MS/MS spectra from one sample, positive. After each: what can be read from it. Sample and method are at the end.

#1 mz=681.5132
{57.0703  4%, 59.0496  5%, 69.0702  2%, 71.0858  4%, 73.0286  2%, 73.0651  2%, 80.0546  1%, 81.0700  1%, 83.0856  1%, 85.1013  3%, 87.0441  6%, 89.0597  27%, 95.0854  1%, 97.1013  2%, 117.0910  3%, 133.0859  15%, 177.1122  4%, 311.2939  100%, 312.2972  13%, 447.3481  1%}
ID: [M+H]+ of C36H72O11; a weak lead is CCCCCCCCCCCCCCCCCC(=O)OCCOCCOCCOCCOCCOCCOCCOCCOCCO or something close to it. Likely class: Fatty Acyls. (p = 0.66). RT 8.6 min.
Chance of each structure for C36H72O11 [M+H]+: CCCCCCCCCCCCCCCCCC(=O)OCCOCCOCCOCCOCCOCCOCCOCCOCCO: 0.66 | none of these: 0.34

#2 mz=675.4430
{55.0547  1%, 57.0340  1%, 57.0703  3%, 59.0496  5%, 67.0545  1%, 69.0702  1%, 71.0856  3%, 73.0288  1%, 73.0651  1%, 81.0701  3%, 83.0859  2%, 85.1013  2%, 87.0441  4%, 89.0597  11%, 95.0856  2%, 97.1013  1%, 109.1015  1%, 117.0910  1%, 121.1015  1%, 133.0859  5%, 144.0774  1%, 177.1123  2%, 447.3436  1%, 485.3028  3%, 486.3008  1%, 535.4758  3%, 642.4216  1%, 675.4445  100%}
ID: Small ions: 89.0597 C4H9O2+, 87.0441 C4H7O2+, 59.0496 C3H7O+. Commonly read as 89.0597 (polyethylene glycol unit), though other structures fit. RT 8.6 min.

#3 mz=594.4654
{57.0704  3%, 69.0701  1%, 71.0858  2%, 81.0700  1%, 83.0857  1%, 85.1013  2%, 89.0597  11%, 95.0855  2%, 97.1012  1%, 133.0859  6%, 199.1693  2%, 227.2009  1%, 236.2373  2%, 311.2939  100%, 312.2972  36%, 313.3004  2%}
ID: [M+H]+ of C32H64O9; a weak lead is CCCCCCCCCCCCCCCCCC(=O)OCCOCCOCCOCCOCCOCCOCCO or something close to it. What was isolated is the M+1 isotope of that ion. (p = 0.62). RT 8.6 min.

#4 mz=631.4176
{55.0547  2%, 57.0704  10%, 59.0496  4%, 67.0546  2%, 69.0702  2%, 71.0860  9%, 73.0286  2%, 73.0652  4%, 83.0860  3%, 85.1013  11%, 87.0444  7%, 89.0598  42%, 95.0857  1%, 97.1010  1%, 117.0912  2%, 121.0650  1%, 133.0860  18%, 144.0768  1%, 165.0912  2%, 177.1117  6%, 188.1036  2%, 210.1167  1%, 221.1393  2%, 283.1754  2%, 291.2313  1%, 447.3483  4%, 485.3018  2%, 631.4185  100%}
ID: Small ions: 89.0598 C4H9O2+, 85.1013 C6H13+, 57.0704 C4H9+. Commonly read as 89.0598 (polyethylene glycol unit), though other structures fit. Tentative formulas, best first: C30H64O11P+, score 0.14; C37H59O8+, score 0.10; C35H60NaO8+, score 0.09. RT 8.6 min.

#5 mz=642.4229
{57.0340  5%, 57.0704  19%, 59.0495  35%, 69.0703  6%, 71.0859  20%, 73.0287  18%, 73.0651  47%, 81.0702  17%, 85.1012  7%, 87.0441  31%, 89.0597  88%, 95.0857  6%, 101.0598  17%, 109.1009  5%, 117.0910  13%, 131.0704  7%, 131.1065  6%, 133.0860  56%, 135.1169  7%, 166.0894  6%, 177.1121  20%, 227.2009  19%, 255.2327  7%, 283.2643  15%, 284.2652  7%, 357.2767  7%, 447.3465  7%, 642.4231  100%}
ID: Small ions: 89.0597 C4H9O2+, 73.0651 C4H9O+, 59.0495 C3H7O+. Commonly read as 89.0597 (polyethylene glycol unit), though other structures fit. Tentative formulas, best first: C34H60NO10+, score 0.12. RT 8.7 min.

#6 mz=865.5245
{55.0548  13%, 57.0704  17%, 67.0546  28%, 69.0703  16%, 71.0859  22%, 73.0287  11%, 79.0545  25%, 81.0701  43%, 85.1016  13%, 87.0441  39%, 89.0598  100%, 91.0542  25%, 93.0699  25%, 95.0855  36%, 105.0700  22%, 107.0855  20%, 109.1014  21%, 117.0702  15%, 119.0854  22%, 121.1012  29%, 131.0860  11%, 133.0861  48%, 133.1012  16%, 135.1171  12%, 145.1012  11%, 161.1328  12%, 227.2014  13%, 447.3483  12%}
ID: Small ions: 89.0598 C4H9O2+, 87.0441 C4H7O2+, 81.0701 C6H9+. Commonly read as 89.0598 (polyethylene glycol unit), though other structures fit. RT 8.7 min.

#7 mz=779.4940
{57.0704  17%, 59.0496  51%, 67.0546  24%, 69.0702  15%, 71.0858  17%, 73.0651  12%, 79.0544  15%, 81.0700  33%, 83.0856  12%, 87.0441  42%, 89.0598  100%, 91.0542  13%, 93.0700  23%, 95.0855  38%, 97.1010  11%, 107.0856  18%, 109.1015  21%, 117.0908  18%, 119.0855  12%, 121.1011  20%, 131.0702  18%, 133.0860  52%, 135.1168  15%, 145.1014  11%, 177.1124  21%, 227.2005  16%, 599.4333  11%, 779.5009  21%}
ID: Neutral losses: C6H12O6 to 599.4333. Small ions: 89.0598 C4H9O2+, 87.0441 C4H7O2+, 59.0496 C3H7O+. Commonly read as 89.0598 (polyethylene glycol unit), though other structures fit. RT 8.7 min.

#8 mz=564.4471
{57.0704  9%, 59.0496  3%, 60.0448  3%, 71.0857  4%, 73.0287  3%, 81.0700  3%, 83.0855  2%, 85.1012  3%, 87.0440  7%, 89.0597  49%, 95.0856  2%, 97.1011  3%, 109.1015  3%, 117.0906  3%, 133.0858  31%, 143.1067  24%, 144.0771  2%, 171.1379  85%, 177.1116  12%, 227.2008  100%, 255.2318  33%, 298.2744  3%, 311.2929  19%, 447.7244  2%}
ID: [M+NH4]+ of C30H58O8; a weak lead is CCCCCCCCCCCC(=O)OCCOCCOCCOCCOCCOC(=O)CCCCCCC or something close to it. (p = 0.51). RT 8.8 min.
Chance of each structure for C30H58O8 [M+NH4]+: CCCCCCCCCCCC(=O)OCCOCCOCCOCCOCCOC(=O)CCCCCCC: 0.40 | CCCCCCCCCCCC(=O)OCCOCCOCCOCCOCCOC(=O)C(CC)CCCC: 0.13 | CCCCCCCCCCCCCC(=O)OCCOCCOCCOCCOCCOC(=O)CCCCC (in silico): 0.04 | none of these: 0.43

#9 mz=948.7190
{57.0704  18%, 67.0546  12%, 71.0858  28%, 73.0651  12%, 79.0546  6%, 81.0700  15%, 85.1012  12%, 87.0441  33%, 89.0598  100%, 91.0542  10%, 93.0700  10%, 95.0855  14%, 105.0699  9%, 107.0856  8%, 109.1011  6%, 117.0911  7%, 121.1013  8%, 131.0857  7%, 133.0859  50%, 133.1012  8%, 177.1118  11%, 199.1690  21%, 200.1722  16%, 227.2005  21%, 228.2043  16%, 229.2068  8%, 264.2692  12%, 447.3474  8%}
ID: C48H102NO16+; most likely C48H98O16 as [M+NH4]+. No structure assigned. A better scan would help confirm this. (p = 0.83). RT 8.8 min.
Chance of each structure for C48H98O16 [M+NH4]+: CCCCCCCCCCCCCCCCCCOCCOCCOCCOCCOCCOCCOCCOCCOCCOCCOCCOCCOCCOCCOCCO: 0.39 | none of these: 0.61

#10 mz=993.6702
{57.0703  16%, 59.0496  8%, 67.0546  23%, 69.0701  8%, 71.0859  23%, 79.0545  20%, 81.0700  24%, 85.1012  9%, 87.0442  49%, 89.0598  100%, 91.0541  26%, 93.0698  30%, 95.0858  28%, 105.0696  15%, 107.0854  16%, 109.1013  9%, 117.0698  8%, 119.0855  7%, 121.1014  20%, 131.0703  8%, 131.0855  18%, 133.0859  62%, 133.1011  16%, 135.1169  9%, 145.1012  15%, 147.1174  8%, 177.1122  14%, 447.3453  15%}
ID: C50H98NaO17+; most likely C50H98O17 as [M+Na]+. No structure assigned. Another ion of the same compound would help confirm this. (p = 0.70). RT 8.8 min.

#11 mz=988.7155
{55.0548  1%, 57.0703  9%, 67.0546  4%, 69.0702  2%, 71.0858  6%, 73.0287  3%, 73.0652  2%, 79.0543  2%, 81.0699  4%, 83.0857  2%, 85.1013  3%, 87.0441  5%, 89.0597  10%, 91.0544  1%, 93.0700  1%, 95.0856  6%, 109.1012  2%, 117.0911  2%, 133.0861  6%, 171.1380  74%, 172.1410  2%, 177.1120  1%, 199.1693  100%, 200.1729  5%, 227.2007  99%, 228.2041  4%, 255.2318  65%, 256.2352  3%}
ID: C50H102NO17+; most likely C50H98O17 as [M+NH4]+. No structure assigned. (p = 0.75). RT 8.8 min.
Chance of each structure for C50H98O17 [M+NH4]+: CCCCCCCCCCCC(=O)OCCOCCOCCOCCOCCOCCOCCOCCOCCOCCOCCOCCOCCOCCOC(=O)CCCCCCCCC (in silico): 0.16 | none of these: 0.84

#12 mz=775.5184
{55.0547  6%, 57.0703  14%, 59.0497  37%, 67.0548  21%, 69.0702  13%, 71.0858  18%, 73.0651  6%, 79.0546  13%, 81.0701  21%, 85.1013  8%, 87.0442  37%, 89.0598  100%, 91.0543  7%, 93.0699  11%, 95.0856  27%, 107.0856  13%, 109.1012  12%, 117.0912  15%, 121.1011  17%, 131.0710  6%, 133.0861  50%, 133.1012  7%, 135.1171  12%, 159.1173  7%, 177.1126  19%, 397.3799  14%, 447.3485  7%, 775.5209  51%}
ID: Small ions: 89.0598 C4H9O2+, 87.0442 C4H7O2+, 59.0497 C3H7O+. Commonly read as 89.0598 (polyethylene glycol unit), though other structures fit. RT 8.8 min.

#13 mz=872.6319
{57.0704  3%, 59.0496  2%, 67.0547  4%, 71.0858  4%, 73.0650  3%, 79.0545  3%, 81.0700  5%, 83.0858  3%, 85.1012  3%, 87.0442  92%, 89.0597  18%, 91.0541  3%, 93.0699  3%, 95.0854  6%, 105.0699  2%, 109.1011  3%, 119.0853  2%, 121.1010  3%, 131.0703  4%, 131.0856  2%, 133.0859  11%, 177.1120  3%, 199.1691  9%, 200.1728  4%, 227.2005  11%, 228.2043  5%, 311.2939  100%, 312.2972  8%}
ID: [M+NH4]+ of C44H86O15; probably CCCCCCCCCCCCCCCCCC(=O)OCCOCCOCCOCCOCCOCCOCCOCCOCCOCCOCCOCCOC(C)=O or a near isomer. (p = 0.74). RT 8.8 min.
Chance of each structure for C44H86O15 [M+NH4]+: CCCCCCCCCCCCCCCCCC(=O)OCCOCCOCCOCCOCCOCCOCCOCCOCCOCCOCCOCCOC(C)=O: 0.74 | none of these: 0.26

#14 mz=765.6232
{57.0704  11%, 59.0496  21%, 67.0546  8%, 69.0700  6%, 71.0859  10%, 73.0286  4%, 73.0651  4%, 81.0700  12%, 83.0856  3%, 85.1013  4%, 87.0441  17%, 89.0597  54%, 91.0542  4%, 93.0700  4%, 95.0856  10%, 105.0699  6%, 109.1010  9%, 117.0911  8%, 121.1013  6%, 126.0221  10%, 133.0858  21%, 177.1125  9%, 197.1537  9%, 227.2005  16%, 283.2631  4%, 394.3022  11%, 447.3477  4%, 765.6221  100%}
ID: Small ions: 89.0597 C4H9O2+, 87.0441 C4H7O2+, 59.0496 C3H7O+. Commonly read as 89.0597 (polyethylene glycol unit), though other structures fit. RT 8.8 min.

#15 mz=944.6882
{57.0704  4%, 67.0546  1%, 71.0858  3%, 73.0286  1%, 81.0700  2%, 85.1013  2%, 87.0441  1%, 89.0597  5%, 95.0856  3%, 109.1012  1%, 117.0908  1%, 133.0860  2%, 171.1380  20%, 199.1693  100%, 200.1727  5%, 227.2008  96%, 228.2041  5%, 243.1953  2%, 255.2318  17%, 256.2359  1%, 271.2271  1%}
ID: C48H98NO16+; most likely C48H94O16 as [M+NH4]+. No structure assigned. Likely class: Glycerolipids. (p = 0.88). RT 8.9 min.
Chance of each structure for C48H94O16 [M+NH4]+: CCCCCCCCCCCCCC(=O)OCCOCCOCCOCCOCCOCCOCCOCCOCCOCCOCCOCCOCCOC(=O)CCCCCCC (in silico): 0.11 | CCCCCCCCCCCC(=O)OCCOCCOCCOCCOCCOCCOCCOCCOCCOCCOCCOCCOCCOC(=O)CCCCCCCCC (in silico): 0.10 | none of these: 0.79

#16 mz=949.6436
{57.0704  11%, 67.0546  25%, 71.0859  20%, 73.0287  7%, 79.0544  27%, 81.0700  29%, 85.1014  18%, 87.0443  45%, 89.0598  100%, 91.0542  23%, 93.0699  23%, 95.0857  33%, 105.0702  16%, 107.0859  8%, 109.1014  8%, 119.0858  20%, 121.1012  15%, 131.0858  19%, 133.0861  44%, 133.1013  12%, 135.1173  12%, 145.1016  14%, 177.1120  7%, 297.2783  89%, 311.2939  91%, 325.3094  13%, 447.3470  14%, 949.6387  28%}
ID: C48H94NaO16+; most likely C48H94O16 as [M+Na]+. No structure assigned. Another ion of the same compound would help confirm this. (p = 0.82). RT 8.9 min.

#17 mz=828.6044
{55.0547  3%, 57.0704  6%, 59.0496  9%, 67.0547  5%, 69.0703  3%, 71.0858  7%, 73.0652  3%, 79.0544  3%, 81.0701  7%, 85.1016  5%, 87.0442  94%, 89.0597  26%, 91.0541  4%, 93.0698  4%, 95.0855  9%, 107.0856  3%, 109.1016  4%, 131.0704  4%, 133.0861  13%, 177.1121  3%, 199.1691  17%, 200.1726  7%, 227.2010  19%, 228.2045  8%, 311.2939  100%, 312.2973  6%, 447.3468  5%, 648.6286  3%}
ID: [M+NH4]+ of C42H82O14; a weak lead is CCCCCCCCCCCCCCCCCC(=O)OCCOCCOCCOCCOCCOCCOCCOCCOCCOCCOCCOC(C)=O or something close to it. (p = 0.63). RT 8.9 min.
Chance of each structure for C42H82O14 [M+NH4]+: CCCCCCCCCCCCCCCCCC(=O)OCCOCCOCCOCCOCCOCCOCCOCCOCCOCCOCCOC(C)=O: 0.63 | CCCCCCCCCCCCCCCCCC(=O)OCCOCCOCCOCCOCCOCCOCCOCCOCCOCCOCCC(=O)OC: 0.05 | none of these: 0.32

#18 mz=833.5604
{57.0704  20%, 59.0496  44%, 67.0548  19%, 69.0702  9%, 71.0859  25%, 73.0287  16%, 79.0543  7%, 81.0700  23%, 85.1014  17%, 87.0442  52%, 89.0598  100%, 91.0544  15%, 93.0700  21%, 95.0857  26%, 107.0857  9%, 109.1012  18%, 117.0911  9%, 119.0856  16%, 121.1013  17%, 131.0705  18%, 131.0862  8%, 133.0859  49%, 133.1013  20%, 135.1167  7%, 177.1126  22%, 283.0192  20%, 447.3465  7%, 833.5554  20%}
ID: [M+Na]+ of C42H82O14; a weak lead is CCCCCCCCCCCCCCCCCC(=O)OCCOCCOCCOCCOCCOCCOCCOCCOCCOCCOCCOC(C)=O or something close to it. Another ion of the same compound would help confirm this. (p = 0.58). RT 8.9 min.

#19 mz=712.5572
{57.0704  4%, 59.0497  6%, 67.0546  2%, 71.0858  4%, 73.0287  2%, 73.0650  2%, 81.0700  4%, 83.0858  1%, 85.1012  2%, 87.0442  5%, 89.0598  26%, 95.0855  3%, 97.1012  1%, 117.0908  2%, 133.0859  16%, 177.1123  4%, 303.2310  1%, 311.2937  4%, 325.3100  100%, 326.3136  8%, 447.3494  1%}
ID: Ion formula probably C37H78NO11+. (p = 0.69). RT 8.9 min.
Chance of each structure for C37H74O11 [M+NH4]+: CCCCCCCCCCCCCCCCCCC(=O)OCCOCCOCCOCCOCCOCCOCCOCCOCCO: 0.44 | none of these: 0.56

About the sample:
Species: Homo sapiens
Acquired on: Q Exactive
Study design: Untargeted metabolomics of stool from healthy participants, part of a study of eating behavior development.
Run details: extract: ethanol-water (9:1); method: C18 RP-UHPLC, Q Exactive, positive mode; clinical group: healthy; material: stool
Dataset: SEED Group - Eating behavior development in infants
Keywords: Metabolomics
Accession: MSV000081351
